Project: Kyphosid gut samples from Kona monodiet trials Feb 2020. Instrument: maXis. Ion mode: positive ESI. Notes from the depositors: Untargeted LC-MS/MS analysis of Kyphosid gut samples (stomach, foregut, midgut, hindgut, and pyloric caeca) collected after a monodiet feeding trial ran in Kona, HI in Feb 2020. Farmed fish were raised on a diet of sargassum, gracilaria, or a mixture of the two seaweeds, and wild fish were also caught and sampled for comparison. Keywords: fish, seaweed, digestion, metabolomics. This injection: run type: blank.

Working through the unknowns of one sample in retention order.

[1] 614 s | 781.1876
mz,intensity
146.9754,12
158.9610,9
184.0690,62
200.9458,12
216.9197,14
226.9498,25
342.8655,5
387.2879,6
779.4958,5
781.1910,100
Reads as siloxane background ion. A better scan would help confirm this.

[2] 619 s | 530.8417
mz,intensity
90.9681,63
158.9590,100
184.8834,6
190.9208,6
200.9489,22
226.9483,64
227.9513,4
Reads as inorganic or metal-containing ion.

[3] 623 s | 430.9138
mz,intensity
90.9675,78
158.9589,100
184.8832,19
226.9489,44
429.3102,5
Reads as inorganic or metal-containing ion.

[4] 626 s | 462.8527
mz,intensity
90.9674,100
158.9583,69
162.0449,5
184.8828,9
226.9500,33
Reads as inorganic or metal-containing ion.

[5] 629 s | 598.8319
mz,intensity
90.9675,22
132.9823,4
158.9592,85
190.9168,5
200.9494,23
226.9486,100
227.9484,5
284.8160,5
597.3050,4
Reads as inorganic or metal-containing ion.

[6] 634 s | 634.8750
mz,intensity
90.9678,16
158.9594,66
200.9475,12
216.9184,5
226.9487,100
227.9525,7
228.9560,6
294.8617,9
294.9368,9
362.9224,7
Reads as inorganic or metal-containing ion.

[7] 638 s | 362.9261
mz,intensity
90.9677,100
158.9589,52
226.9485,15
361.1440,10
Reads as inorganic or metal-containing ion.

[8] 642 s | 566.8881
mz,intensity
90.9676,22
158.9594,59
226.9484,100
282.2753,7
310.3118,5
Probably not a sample metabolite as such: salt cluster ion, C8O8F12Na5+.
